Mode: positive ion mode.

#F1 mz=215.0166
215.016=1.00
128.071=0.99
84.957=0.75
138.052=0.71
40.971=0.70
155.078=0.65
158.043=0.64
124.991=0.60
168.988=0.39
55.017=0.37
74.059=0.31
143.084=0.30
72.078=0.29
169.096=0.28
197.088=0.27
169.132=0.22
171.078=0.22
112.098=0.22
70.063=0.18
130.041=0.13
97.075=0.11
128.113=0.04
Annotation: Best ion formula, uncertain: C6H8NaO7+. This spectrum alone may not be enough to confirm it. Some main peaks are unassigned, so the spectrum may be mixed.

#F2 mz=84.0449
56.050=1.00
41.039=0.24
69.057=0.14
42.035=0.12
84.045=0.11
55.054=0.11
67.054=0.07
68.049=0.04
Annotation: Tentative formulas, best first: C4H6NO+ (49% of fragment height). Under C4H6NO+: fragment formulas: 56.050 C3H6N+, 42.035 C2H4N+, 41.039 C3H5+. Mass differences fit CO to 56.050, C2H2O to 42.035, HNCO to 41.039.

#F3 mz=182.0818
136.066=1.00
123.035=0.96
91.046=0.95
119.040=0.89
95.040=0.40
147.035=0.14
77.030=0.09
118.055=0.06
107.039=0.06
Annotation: Composition C9H12NO3+; not identified further. Some main peaks are unassigned, so the spectrum may be mixed.

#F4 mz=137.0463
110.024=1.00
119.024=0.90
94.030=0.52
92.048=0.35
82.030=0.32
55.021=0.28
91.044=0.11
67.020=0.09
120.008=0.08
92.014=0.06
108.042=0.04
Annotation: Best ion formula, uncertain: C5H5N4O+.

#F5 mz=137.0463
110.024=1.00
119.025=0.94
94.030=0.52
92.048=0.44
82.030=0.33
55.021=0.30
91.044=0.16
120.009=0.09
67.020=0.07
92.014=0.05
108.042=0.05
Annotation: Best ion formula, uncertain: C5H5N4O+. Some main peaks are unassigned, so the spectrum may be mixed.

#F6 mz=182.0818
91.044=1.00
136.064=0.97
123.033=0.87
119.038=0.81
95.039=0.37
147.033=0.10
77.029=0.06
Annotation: Composition C9H12NO3+; not identified further. Some main peaks are unassigned, so the spectrum may be mixed.

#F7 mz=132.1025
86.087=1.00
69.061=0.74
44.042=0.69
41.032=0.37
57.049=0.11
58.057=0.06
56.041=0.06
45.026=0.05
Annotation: Composition C6H14NO2+; not identified further. Some main peaks are unassigned, so the spectrum may be mixed.

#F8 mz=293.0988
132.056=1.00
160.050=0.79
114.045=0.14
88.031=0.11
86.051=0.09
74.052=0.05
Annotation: Best ion formula, uncertain: C10H17N2O8+. This spectrum alone may not be enough to confirm it. Confidence 0.68.
Structure candidates for C10H16N2O8 [M+H]+, most likely first: EDTA, O=C(O)CN(CCN(CC(=O)O)CC(=O)O)CC(=O)O (47%) | O=CC(O)N(CCN(CC(=O)O)CC(=O)O)CC(=O)O (3%) | CC(=O)ON(CCN(CC(=O)O)CC(=O)O)CC(=O)O (3%) | none of these (47%)
Peak assignments: 132.056: C9H8O+• | 88.031: C7H4+•

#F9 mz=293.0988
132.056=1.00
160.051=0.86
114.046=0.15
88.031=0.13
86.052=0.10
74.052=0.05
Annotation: Best ion formula, uncertain: C10H17N2O8+. This spectrum alone may not be enough to confirm it. Confidence 0.65.
Structure candidates for C10H16N2O8 [M+H]+, most likely first: EDTA, O=C(O)CN(CCN(CC(=O)O)CC(=O)O)CC(=O)O (30%) | O=CC(O)N(CCN(CC(=O)O)CC(=O)O)CC(=O)O (3%) | CC(=O)ON(CCN(CC(=O)O)CC(=O)O)CC(=O)O (3%) | none of these (64%)
Peak assignments: 132.056: C9H8O+• | 114.046: C9H6+• | 88.031: C7H4+•

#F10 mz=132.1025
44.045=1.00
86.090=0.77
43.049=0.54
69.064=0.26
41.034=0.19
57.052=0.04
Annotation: Composition C6H14NO2+; not identified further. Some main peaks are unassigned, so the spectrum may be mixed.

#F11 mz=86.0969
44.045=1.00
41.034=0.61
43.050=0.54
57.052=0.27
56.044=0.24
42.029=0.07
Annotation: Composition C5H12N+; not identified further. A better scan would help confirm this. Some main peaks are unassigned, so the spectrum may be mixed.

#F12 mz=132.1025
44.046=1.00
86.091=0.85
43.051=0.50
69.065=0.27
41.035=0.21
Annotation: Composition C6H14NO2+; not identified further. Some main peaks are unassigned, so the spectrum may be mixed.

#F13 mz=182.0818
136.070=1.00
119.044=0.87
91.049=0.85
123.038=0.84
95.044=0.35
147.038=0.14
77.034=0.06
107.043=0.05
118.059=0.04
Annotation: Composition C9H12NO3+; not identified further. Some main peaks are unassigned, so the spectrum may be mixed.

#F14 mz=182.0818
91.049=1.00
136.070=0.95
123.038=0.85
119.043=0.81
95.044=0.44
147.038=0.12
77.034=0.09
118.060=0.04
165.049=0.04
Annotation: Composition C9H12NO3+; not identified further. Some main peaks are unassigned, so the spectrum may be mixed.

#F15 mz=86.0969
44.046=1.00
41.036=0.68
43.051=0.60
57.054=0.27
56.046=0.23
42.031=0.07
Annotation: Best ion formula, uncertain: C5H12N+. This spectrum alone may not be enough to confirm it. Some main peaks are unassigned, so the spectrum may be mixed.

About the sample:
Organism or sample type: Homo sapiens
Instrument: 6545 Q-TOF LC/MS
Dose: 15 uL injection
Project: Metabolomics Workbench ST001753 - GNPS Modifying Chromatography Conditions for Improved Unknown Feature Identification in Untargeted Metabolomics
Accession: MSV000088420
